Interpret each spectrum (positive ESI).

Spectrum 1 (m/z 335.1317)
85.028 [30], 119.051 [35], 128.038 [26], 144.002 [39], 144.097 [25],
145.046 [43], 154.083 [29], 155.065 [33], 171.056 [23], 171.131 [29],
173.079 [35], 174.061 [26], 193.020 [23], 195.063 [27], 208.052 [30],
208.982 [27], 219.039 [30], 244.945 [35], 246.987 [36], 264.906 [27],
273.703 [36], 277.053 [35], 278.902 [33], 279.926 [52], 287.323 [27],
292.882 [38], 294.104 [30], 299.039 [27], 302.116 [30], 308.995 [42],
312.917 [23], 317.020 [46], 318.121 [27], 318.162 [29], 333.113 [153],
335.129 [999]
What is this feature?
Precursor loses C6H10O5 to 173.079. Small ions: 85.028 C4H5O2+. RT 0.7 min.

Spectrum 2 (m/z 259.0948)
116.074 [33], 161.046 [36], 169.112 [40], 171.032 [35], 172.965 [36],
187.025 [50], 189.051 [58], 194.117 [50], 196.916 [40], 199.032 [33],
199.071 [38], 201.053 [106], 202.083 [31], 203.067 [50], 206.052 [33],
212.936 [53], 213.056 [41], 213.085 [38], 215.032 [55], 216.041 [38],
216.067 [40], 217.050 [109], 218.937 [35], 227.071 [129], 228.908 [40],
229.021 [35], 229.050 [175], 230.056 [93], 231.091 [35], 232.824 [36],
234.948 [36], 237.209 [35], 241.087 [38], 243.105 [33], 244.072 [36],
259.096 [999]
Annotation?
Ion formula probably C15H15O4+. RT 0.8 min.

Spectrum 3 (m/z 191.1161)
121.945 [58], 132.028 [40], 132.079 [154], 139.037 [73], 144.100 [51],
145.000 [58], 148.074 [286], 149.078 [46], 150.076 [58], 157.002 [33],
159.946 [43], 160.075 [999] [C10H10NO+ loss of CH5N], 161.104 [48], 167.031 [58], 170.051 [76],
179.032 [76], 183.057 [89], 191.118 [395] [precursor]
Best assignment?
Ion C11H15N2O+, likely [M+H]+ of C11H14N2O; structure open. Likely class: Indoles and derivatives. This scan alone may not settle the call. Estimated probability 0.85. RT 0.8 min.
Chance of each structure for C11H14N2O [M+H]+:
20% N-Methylserotonin, CNCCc1c[nH]c2ccc(O)cc12
6% Norpsilocin, CNCCc1c[nH]c2cccc(O)c12
4% alline, CN1CCC2(O)c3ccccc3NC12
70% not listed

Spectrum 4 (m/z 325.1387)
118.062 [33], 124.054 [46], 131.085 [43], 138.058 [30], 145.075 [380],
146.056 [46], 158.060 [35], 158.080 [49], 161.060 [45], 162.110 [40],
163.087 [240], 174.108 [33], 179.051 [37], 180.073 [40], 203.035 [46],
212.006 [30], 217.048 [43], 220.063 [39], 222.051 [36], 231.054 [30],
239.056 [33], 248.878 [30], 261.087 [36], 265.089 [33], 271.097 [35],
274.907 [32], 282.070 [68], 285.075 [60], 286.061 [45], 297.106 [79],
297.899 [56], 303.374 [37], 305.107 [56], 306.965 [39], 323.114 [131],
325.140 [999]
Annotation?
Precursor loses C2H4 to 297.106, C6H10O5 to 163.087, C6H12O6 to 145.075. RT 0.9 min.

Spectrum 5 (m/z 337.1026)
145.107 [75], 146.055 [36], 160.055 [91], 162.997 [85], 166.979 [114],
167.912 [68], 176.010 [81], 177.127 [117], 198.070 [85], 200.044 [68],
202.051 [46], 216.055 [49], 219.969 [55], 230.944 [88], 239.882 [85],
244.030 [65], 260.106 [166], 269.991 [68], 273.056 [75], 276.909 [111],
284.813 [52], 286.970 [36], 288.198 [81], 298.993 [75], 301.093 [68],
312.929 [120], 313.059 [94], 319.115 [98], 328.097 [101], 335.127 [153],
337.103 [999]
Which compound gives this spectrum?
Ion formula probably C18H18NaO5+. This scan alone may not settle the call. RT 0.9 min.

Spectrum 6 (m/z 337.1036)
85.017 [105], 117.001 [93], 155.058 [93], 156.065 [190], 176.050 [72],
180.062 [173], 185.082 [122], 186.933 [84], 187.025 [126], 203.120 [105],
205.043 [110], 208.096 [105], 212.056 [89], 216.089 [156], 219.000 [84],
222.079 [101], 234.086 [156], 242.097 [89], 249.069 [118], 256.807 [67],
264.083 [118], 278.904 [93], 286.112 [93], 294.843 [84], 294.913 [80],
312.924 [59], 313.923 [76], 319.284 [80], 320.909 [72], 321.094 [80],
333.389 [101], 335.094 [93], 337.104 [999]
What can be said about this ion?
Ion formula probably C18H18NaO5+. This scan alone may not settle the call. RT 0.9 min.

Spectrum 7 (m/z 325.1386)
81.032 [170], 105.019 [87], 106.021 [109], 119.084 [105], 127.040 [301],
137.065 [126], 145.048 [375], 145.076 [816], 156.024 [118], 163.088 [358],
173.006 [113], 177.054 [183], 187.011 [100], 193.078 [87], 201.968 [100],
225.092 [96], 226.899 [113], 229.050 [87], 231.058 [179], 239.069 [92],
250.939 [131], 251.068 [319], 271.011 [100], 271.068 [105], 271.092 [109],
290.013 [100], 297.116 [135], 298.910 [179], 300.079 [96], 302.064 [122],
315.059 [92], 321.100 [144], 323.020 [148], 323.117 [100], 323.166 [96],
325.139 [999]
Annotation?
Precursor loses C6H10O5 to 163.088, C6H12O6 to 145.076. RT 0.9 min.

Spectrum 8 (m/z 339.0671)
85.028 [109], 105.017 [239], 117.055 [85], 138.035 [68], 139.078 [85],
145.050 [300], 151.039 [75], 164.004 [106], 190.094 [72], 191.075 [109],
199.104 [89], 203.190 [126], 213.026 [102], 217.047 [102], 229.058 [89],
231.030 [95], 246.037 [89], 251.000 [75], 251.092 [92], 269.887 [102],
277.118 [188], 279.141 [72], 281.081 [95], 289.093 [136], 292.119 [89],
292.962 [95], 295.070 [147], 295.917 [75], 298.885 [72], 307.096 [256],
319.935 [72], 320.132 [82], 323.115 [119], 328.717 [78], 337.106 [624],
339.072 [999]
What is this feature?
Small ions: 117.055 C5H9O3+, 105.017 C3H5O4+, 85.028 C4H5O2+. RT 1.0 min.

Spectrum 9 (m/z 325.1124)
81.033 [99] [C5H5O+], 85.026 [410], 87.006 [54], 91.038 [68] [C3H7O3+], 97.026 [156],
105.016 [498], 109.031 [119], 115.031 [57], 117.069 [57] [C9H9+], 121.974 [82],
123.028 [76] [C3H7O5+], 127.038 [999] [C6H7O3+], 145.050 [535] [C6H9O4+], 147.027 [65], 153.058 [51],
156.068 [82], 159.030 [96], 167.072 [105], 178.058 [48], 189.036 [153],
190.934 [65], 193.033 [51] [C6H9O7+], 201.060 [68] [C5H13O8+], 227.104 [76], 231.048 [425] [C9H11O7+ loss of C3H10O3],
233.047 [57], 249.059 [323] [C9H13O8+ loss of C3H8O2], 260.089 [59], 262.121 [68], 272.084 [65],
285.110 [136], 296.036 [62], 297.107 [79], 300.884 [51], 306.157 [65],
307.109 [170]
What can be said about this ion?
Ion formula probably C12H21O10+. This scan alone may not settle the call. Estimated probability 0.75. RT 1.0 min.

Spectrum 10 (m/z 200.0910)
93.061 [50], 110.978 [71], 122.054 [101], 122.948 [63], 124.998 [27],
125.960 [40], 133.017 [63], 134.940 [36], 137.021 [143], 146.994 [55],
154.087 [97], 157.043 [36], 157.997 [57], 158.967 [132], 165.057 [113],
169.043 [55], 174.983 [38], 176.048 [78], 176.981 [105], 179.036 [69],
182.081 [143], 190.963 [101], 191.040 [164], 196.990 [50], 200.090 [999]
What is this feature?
Ion formula C9H14NO4+; adduct and structure open. This scan alone may not settle the call. RT 1.0 min.

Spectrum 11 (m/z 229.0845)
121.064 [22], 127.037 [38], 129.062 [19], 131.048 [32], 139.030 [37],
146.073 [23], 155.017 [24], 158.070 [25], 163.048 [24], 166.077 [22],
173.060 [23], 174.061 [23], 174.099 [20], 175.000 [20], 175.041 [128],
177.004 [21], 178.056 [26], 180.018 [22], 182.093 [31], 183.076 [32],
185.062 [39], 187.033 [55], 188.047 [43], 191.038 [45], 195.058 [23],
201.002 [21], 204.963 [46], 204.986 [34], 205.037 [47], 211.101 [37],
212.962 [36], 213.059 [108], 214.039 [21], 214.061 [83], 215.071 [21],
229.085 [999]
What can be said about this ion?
Ion formula C14H13O3+; adduct and structure open. This scan alone may not settle the call. RT 1.0 min.

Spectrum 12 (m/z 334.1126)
81.036 [105], 85.026 [47], 95.049 [35], 97.033 [65], 105.030 [47],
111.041 [50], 116.042 [44], 117.067 [55], 121.028 [109] [C7H5O2+], 127.034 [97],
131.012 [37], 137.023 [239] [C7H5O3+], 143.115 [40], 145.048 [172] [C6H9O4+], 149.058 [171],
150.057 [74], 152.068 [35], 155.033 [999] [C7H7O4+], 158.993 [42] [C5H3O6+], 180.083 [35],
185.002 [47], 187.091 [42], 191.083 [38], 193.053 [40], 220.092 [47],
227.926 [44], 241.034 [37], 255.011 [45], 260.057 [50], 264.910 [55],
277.003 [38], 280.934 [44], 282.996 [35], 314.120 [52], 314.140 [50],
316.124 [42]
Which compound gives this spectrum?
Ion formula probably C13H20NO9+. Estimated probability 0.76. RT 1.1 min.

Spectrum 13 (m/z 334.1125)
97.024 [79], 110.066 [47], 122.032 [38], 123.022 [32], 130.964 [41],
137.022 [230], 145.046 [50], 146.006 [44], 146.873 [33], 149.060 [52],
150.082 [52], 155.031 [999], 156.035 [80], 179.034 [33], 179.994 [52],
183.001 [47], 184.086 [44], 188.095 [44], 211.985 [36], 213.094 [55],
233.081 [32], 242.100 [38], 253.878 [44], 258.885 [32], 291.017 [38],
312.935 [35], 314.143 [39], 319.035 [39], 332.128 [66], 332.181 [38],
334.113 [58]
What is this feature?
Ion formula probably C13H20NO9+. This scan alone may not settle the call. Some main peaks are unassigned, so the spectrum may be mixed. RT 1.1 min.

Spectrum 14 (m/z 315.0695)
101.022 [43] [C4H5O3+], 105.032 [999] [C7H5O+], 106.035 [70], 123.043 [142] [C7H7O2+], 129.017 [31],
147.026 [89], 165.037 [35], 297.059 [171] [C13H13O8+ loss of H2O]
Best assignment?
Tentatively 2-benzoyloxy-3,4,5-trihydroxyhexanedioic acid, O=C(OC(C(=O)O)C(O)C(O)C(O)C(=O)O)c1ccccc1 (C13H14O9, [M+H]+). Estimated probability 0.65. RT 1.1 min.
Chance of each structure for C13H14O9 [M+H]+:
65% 2-benzoyloxy-3,4,5-trihydroxyhexanedioic acid, O=C(OC(C(=O)O)C(O)C(O)C(O)C(=O)O)c1ccccc1
35% not listed

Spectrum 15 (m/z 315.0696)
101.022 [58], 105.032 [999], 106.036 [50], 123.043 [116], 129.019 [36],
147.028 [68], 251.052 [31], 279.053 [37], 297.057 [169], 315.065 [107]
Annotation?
Ion formula probably C13H15O9+. This ion alone may not settle the call. Some main peaks are unassigned, so the spectrum may be mixed. RT 1.2 min.

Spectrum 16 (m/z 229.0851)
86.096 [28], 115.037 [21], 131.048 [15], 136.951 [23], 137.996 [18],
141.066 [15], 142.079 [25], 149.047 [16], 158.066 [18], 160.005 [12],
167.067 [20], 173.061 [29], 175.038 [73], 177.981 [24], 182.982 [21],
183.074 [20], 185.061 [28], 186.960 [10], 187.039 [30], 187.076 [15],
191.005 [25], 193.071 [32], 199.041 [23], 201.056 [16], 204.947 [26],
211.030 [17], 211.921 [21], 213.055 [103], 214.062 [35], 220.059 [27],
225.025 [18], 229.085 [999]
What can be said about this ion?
Precursor loses C2H2O to 187.076, C3H6 to 187.039. Small ions: 86.096 C5H12N+. Commonly read as 86.096 (leucine or isoleucine immonium), though other structures fit. RT 1.2 min.

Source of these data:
Organism: Citrus sinensis
Acquired on: maXis 4G
Preparation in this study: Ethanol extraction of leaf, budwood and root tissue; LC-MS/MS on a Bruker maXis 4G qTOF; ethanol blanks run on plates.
Material: Leaf
Strain: Temple scion
Extract: ethanol
Disease rating: 3
Setting: orchard grove
Genotype: rootstock Cleopatra Mandarin
Dataset: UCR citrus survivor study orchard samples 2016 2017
